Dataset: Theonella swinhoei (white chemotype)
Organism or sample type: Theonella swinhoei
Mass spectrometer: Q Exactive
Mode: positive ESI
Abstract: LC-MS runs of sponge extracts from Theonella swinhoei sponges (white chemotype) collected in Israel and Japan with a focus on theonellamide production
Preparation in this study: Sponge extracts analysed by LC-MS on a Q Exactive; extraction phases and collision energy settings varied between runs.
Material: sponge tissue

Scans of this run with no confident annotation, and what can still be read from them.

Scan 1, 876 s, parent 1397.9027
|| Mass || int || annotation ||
|| 925.2915 || 34 ||  ||
|| 906.2166 || 36 ||  ||
|| 719.4630 || 52 ||  ||
|| 718.4567 || 270 ||  ||
|| 717.4567 || 434 ||  ||
|| 705.4423 || 40 ||  ||
|| 704.4448 || 255 ||  ||
|| 703.4402 || 542 ||  ||
|| 699.4424 || 35 ||  ||
|| 655.4540 || 45 ||  ||
|| 633.7216 || 29 ||  ||
|| 497.3373 || 45 ||  ||
|| 496.3327 || 398 ||  ||
|| 495.3295 || 1000 ||  ||
|| 489.2853 || 36 ||  ||
|| 482.3177 || 228 ||  ||
|| 481.3136 || 620 ||  ||
|| 477.3211 || 49 ||  ||
|| 433.2198 || 133 ||  ||
|| 390.1995 || 31 ||  ||
|| 389.1922 || 107 || C29H25O+ ||
|| 389.0961 || 27 ||  ||
|| 245.1150 || 42 || C13H18NaO3+ ||
|| 211.0932 || 35 ||  ||
|| 202.9456 || 26 ||  ||
|| 183.1177 || 25 ||  ||
|| 147.1170 || 27 ||  ||
|| 145.1013 || 36 ||  ||
|| 123.0806 || 45 || C8H11O+ ||
|| 121.1021 || 32 ||  ||
|| 107.0856 || 23 ||  ||
|| 105.0702 || 28 ||  ||
|| 97.0658 || 32 ||  ||
Call: [M+Na]+ of C77H130O20; a weak lead is swinholide B, COC1CC(C)OC(CCC(C)C(O)C(C)C2OC(=O)C=CC(C)=CCC(O)CC3C=CCC(CC(OC)C(C)C(O)CC(O)C(C)C(C(C)C(O)C(C)CCC4CC(OC)CC(C)O4)OC(=O)C=CC(C)=CCC(O)CC4C=CCC(CC(OC)CC(O)CC(O)C2C)O4)O3)C1 or something close to it. Estimated probability 0.51.

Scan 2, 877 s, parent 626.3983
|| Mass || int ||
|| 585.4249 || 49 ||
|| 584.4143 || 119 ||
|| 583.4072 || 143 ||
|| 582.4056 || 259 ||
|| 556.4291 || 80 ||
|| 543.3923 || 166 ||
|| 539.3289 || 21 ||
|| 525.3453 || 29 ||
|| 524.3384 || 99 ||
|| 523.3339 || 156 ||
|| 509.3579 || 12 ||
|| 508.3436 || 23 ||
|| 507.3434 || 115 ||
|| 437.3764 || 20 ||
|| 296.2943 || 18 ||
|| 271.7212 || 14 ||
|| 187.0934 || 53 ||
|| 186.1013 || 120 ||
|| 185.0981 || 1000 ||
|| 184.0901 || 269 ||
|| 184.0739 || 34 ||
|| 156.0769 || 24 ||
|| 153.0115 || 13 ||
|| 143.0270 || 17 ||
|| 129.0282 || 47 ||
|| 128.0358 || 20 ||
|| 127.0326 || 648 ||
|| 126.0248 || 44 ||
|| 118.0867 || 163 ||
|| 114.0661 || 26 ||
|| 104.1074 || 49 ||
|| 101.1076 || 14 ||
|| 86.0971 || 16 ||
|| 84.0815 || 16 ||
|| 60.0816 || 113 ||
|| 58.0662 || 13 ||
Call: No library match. Formula: undetermined. Fragments with one fitting formula: 118.0867 C5H12NO2+, 60.0816 C3H10N+.

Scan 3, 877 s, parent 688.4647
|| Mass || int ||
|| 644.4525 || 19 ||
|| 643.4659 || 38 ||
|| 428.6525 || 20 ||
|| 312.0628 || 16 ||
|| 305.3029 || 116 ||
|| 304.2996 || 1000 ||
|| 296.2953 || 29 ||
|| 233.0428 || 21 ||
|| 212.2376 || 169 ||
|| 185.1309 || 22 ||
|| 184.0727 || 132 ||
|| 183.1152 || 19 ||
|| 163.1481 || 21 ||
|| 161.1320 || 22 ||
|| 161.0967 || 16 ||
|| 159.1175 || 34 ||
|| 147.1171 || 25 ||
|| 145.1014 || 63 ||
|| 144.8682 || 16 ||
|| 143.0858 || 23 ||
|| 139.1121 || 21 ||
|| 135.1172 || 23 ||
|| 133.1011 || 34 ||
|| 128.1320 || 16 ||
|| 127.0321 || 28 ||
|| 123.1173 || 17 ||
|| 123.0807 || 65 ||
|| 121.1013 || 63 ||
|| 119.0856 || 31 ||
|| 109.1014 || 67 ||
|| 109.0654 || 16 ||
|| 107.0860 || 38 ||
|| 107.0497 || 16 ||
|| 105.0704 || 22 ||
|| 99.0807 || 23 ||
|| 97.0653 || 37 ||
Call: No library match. Formula: undetermined. Fragments with one fitting formula: 145.1014 C11H13+, 123.0807 C8H11O+, 121.1013 C9H13+, 109.1014 C8H13+.

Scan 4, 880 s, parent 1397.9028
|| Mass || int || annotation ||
|| 718.4591 || 101 ||  ||
|| 717.4561 || 576 ||  ||
|| 703.4379 || 463 ||  ||
|| 699.4403 || 54 ||  ||
|| 655.4632 || 61 ||  ||
|| 496.3312 || 246 ||  ||
|| 495.3292 || 1000 ||  ||
|| 483.2697 || 55 ||  ||
|| 482.3174 || 233 ||  ||
|| 481.3139 || 553 ||  ||
|| 481.2515 || 65 ||  ||
|| 433.2215 || 81 || C22H34NaO7+ ||
|| 419.2050 || 47 || C21H32NaO7+ ||
|| 389.1954 || 96 || C20H30NaO6+ ||
|| 304.3006 || 47 ||  ||
Call: Best ion formula, uncertain: C77H130NaO20+. Estimated probability 0.70.
Possible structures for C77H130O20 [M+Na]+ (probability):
COC1CC(C)OC(CCC(C)C(O)C(C)C2CC(O)CC(O)C(C)C(OC)CC3CC=CC(CC(O)CC=C(C)C=CC(=O)OC(C(C)CCC4CC(OC)CC(C)O4)C(C)C(O)C(C)C(O)CC(O)C(C)C(OC)CC4CC=CC(CC(O)CC=C(C)C=CC(=O)O2)O4)O3)C1 (19%)
swinholide G, COC1CC(C)OC(CCC(C)C(O)C(C)C2CC(O)CC(O)C(C)C(OC)CC3CC=CC(CC(O)CC=C(C)C=CC(=O)OC(C(C)C(O)C(C)CCC4CC(OC)CC(C)O4)C(C)C(O)CC(O)C(C)C(OC)CC4CC=CC(CC(O)CC=C(C)C=CC(=O)O2)O4)O3)C1 (11%)
swinholide B, COC1CC(C)OC(CCC(C)C(O)C(C)C2OC(=O)C=CC(C)=CCC(O)CC3C=CCC(CC(OC)C(C)C(O)CC(O)C(C)C(C(C)C(O)C(C)CCC4CC(OC)CC(C)O4)OC(=O)C=CC(C)=CCC(O)CC4C=CCC(CC(OC)CC(O)CC(O)C2C)O4)O3)C1 (11%)
Swinholide C/G, COC1CC(C)OC(CCC(C)C(O)C(C)C2OC(=O)C=CC(C)=CCC(O)CC3C=CCC(CC(OC)C(C)C(O)CC(O)C(C)C(C(C)C(O)C(C)CCC4CC(O)CC(C)O4)OC(=O)C=CC(C)=CCC(O)CC4C=CCC(CC(OC)C(C)C(O)CC(O)C2C)O4)O3)C1 (8%)
swinholide D, COC1CC(C)OC(CCC(C)C(O)C(C)C2OC(=O)C=CC(C)=CCC(O)CC3C=CCC(CC(OC)C(C)C(O)CC(O)C(C)C(C(C)C(O)C(C)CCC4CC(OC)CC(C)O4)OC(=O)C=CC(C)=CCC(O)CC4C=CCC(CC(O)C(C)C(O)CC(O)C2C)O4)O3)C1 (4%)
other (47%)

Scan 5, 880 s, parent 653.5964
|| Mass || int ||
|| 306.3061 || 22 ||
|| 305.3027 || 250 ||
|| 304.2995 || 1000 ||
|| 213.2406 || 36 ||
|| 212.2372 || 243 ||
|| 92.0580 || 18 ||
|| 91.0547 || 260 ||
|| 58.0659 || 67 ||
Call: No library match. Formula: undetermined. Fragments with one fitting formula: 91.0547 C7H7+, 58.0659 C3H8N+. Commonly read as 91.0547 (benzyl or tropylium), though other structures fit.

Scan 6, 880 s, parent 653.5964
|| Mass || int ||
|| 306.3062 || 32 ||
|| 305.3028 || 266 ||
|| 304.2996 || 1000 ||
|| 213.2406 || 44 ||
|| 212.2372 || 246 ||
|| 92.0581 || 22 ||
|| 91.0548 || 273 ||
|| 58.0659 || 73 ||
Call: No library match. Formula: undetermined. Fragments with one fitting formula: 91.0548 C7H7+, 58.0659 C3H8N+. Commonly read as 91.0548 (benzyl or tropylium), though other structures fit.

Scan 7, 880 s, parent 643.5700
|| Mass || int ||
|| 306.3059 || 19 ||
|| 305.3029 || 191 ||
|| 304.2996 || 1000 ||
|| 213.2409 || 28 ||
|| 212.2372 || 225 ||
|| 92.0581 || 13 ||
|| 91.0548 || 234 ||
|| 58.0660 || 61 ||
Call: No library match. Formula: undetermined. Fragments with one fitting formula: 91.0548 C7H7+, 58.0660 C3H8N+. Commonly read as 91.0548 (benzyl or tropylium), though other structures fit.

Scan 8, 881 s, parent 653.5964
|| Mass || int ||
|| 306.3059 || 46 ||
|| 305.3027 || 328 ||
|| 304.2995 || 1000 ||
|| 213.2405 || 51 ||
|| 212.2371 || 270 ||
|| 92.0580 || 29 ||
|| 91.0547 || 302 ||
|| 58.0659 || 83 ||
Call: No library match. Formula: undetermined. Fragments with one fitting formula: 91.0547 C7H7+, 58.0659 C3H8N+. Commonly read as 91.0547 (benzyl or tropylium), though other structures fit.

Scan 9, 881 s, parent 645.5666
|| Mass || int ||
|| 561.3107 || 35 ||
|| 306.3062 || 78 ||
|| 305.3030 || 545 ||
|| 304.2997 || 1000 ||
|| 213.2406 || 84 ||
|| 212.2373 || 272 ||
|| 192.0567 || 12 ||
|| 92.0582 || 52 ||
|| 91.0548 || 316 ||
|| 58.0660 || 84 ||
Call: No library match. Formula: undetermined. Fragments with one fitting formula: 91.0548 C7H7+, 58.0660 C3H8N+. Commonly read as 91.0548 (benzyl or tropylium), though other structures fit.

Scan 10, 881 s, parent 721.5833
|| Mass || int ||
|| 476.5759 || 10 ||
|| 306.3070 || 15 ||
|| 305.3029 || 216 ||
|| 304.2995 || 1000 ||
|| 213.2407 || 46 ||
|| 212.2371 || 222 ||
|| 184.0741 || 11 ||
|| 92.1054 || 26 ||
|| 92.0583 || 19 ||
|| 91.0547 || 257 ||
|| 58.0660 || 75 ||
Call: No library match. Formula: undetermined. Fragments with one fitting formula: 91.0547 C7H7+, 58.0660 C3H8N+. Commonly read as 91.0547 (benzyl or tropylium), though other structures fit.

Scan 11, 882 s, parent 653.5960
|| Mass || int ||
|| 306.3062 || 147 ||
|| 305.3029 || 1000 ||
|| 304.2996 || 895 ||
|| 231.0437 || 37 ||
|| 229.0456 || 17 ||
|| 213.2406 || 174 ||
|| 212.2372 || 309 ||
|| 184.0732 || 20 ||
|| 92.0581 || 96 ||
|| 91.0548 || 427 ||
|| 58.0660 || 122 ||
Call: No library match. Formula: undetermined. Fragments with one fitting formula: 91.0548 C7H7+, 58.0660 C3H8N+. Commonly read as 91.0548 (benzyl or tropylium), though other structures fit.

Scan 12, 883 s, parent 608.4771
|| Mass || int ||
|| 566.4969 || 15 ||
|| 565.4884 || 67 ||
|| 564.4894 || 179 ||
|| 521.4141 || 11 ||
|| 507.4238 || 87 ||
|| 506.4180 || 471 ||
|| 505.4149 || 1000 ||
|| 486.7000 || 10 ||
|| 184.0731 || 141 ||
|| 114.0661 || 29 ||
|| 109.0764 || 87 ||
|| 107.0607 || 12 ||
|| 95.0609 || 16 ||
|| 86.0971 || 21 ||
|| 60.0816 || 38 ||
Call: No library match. Formula: undetermined. Losses from the precursor: CO2 to 564.4894. Fragments with one fitting formula: 109.0764 C6H9N2+.

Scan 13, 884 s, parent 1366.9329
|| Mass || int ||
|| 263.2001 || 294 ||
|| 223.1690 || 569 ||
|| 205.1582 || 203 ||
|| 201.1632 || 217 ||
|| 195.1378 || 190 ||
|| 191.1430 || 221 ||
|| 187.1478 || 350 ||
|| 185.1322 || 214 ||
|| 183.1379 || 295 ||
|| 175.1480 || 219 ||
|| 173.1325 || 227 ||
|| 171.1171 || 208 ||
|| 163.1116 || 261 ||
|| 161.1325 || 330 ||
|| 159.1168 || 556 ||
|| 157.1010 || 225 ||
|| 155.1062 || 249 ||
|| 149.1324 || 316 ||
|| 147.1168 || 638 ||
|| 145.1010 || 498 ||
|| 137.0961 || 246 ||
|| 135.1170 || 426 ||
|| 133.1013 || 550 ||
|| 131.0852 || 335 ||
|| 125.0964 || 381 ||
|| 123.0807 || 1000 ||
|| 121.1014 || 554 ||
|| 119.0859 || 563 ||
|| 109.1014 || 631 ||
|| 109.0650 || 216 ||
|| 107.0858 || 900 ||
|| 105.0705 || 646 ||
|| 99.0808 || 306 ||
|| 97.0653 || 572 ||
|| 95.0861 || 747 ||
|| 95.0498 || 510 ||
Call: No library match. Formula: undetermined. Fragments with one fitting formula: 173.1325 C13H17+, 171.1171 C13H15+, 161.1325 C12H17+, 159.1168 C12H15+, 149.1324 C11H17+, 147.1168 C11H15+, 135.1170 C10H15+, 133.1013 C10H13+, 125.0964 C8H13O+, 121.1014 C9H13+, 119.0859 C9H11+, 109.1014 C8H13+, 109.0650 C7H9O+, 107.0858 C8H11+, 105.0705 C8H9+, 99.0808 C6H11O+, 97.0653 C6H9O+, 95.0861 C7H11+, 95.0498 C6H7O+.

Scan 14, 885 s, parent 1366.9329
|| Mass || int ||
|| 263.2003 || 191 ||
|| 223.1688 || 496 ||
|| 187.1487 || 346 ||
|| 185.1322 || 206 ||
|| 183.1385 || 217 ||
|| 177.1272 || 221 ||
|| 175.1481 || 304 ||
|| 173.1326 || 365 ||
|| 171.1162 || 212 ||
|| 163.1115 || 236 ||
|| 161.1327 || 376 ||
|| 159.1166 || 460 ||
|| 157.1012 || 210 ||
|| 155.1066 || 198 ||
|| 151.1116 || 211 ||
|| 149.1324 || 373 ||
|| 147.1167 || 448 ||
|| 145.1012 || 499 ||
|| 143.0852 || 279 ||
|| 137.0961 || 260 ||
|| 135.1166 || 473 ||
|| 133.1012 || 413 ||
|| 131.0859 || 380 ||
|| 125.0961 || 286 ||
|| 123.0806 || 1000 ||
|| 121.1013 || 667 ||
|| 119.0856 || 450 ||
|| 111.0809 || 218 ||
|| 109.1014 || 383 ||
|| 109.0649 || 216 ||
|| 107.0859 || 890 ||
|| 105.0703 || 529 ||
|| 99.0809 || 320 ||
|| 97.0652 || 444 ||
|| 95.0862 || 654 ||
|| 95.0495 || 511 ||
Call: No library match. Formula: undetermined. Fragments with one fitting formula: 173.1326 C13H17+, 161.1327 C12H17+, 157.1012 C12H13+, 149.1324 C11H17+, 145.1012 C11H13+, 133.1012 C10H13+, 131.0859 C10H11+, 121.1013 C9H13+, 119.0856 C9H11+, 111.0809 C7H11O+, 109.1014 C8H13+, 107.0859 C8H11+, 105.0703 C8H9+, 99.0809 C6H11O+, 97.0652 C6H9O+, 95.0862 C7H11+, 95.0495 C6H7O+.

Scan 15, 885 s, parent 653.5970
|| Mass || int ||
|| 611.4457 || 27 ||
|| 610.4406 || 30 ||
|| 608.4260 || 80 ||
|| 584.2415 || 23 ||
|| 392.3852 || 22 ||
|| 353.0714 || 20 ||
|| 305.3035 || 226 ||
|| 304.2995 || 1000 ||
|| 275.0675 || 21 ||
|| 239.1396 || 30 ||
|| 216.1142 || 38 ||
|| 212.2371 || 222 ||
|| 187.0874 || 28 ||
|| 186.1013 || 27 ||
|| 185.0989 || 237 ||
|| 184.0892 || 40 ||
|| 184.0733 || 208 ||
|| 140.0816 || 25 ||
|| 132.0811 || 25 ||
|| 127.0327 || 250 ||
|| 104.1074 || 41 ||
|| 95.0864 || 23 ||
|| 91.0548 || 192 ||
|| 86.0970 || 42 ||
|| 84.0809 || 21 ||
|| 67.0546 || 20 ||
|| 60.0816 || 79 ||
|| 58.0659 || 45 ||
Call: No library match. Formula: undetermined. Fragments with one fitting formula: 91.0548 C7H7+, 60.0816 C3H10N+. Commonly read as 91.0548 (benzyl or tropylium), though other structures fit.
